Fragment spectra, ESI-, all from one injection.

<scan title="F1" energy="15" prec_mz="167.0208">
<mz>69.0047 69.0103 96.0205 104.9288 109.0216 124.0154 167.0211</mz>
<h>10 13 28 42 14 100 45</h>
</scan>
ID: Fragment formulas: 124.0154 C4H2N3O2-, 96.0205 C3H2N3O-, 69.0103 C2HN2O-. Tentatively Uric acid, O=c1[nH]c(=O)c2[nH]c(O)nc2[nH]1 (C5H4N4O3, [M-H]-). Eluted at 61 s.
Structure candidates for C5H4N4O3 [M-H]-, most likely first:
- Uric acid, O=c1[nH]c(=O)c2[nH]c(O)nc2[nH]1: 0.59
- 7-hydroxy-3,9-dihydropurine-2,8-dione, O=c1ncc2c([nH]1)[nH]c(=O)n2O: 0.06
- 2,4-dihydro-1H-pyrazolo[4,3-d]pyrimidine-3,5,7-trione, O=c1[nH]c(=O)c2[nH][nH]c(=O)c2[nH]1: 0.05
- 9-hydroxy-3H-purine-2,6-dione, O=c1[nH]c(=O)c2ncn(O)c2[nH]1: 0.04
- 7-hydroxy-3H-purine-2,6-dione, O=c1[nH]c(=O)c2c(ncn2O)[nH]1: 0.04
- none of these: 0.22

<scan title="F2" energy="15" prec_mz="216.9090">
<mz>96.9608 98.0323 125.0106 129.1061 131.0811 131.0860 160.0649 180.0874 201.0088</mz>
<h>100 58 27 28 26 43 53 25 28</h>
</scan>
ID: Likely inorganic or metal-containing ion. A better scan would help confirm this. Eluted at 66 s.

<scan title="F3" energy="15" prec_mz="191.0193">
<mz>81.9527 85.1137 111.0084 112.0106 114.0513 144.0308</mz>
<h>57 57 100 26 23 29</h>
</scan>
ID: C6H7O7-; most likely C6H8O7 as [M-H]-. No structure assigned. Some main peaks are unassigned, so the spectrum may be mixed. Eluted at 73 s.

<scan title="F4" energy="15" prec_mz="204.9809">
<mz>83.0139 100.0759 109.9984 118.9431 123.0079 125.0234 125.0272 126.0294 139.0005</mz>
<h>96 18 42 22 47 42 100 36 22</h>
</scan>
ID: Fragments: 125.0234 C6H5O3-, 83.0139 C4H3O2-. Best ion formula, uncertain: C6H5O6S-. Some main peaks are unassigned, so the spectrum may be mixed. Eluted at 74 s.

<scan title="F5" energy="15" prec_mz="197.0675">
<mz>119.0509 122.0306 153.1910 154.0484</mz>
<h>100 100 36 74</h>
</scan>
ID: The ion is C7H9N4O3-. Possibly formed in the source. Some main peaks are unassigned, so the spectrum may be mixed. Eluted at 79 s.

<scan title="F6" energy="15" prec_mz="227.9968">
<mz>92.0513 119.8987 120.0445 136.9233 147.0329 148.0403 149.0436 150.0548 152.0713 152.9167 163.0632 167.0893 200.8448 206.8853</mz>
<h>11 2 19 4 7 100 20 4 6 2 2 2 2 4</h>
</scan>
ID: C8H6NO5S-; most likely C8H7NO5S as [M-H]-. No structure assigned. A better scan would help confirm this. Eluted at 80 s.
Structure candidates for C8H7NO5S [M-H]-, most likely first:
- 3-hydroxyindolin-2-one sulfate, O=S(=O)(O)OC1C(O)=Nc2ccccc21: 0.12
- (2-oxo-1,3-dihydroindol-5-yl) hydrogen sulfate, O=C1Cc2cc(OS(=O)(=O)O)ccc2N1: 0.05
- (5-hydroxy-1H-indol-6-yl) hydrogen sulfate, O=S(=O)(O)Oc1cc2[nH]ccc2cc1O: 0.03
- none of these: 0.80

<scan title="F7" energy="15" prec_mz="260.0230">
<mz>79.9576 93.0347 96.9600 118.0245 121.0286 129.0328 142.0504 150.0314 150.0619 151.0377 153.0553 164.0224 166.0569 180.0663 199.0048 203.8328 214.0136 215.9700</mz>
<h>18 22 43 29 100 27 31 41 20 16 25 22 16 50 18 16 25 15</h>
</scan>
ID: Tentatively tyrosine O-sulfate, NC(Cc1ccc(OS(=O)(=O)O)cc1)C(=O)O (C9H11NO6S, [M-H]-). Class: Carboxylic acids and derivatives. A better scan would help confirm this. Eluted at 85 s.
Structure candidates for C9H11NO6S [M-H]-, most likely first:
- tyrosine O-sulfate, NC(Cc1ccc(OS(=O)(=O)O)cc1)C(=O)O: 0.70
- none of these: 0.30

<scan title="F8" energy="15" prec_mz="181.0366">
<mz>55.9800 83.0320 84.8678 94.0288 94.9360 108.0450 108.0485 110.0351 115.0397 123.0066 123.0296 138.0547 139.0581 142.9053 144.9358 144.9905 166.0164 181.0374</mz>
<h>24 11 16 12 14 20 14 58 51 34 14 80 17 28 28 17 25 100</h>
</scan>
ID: C6H5N4O3-; most likely C6H6N4O3 as [M-H]-. No structure assigned. Some main peaks are unassigned, so the spectrum may be mixed. Eluted at 88 s.

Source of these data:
Acquired on: Waters SYNAPT G2-S
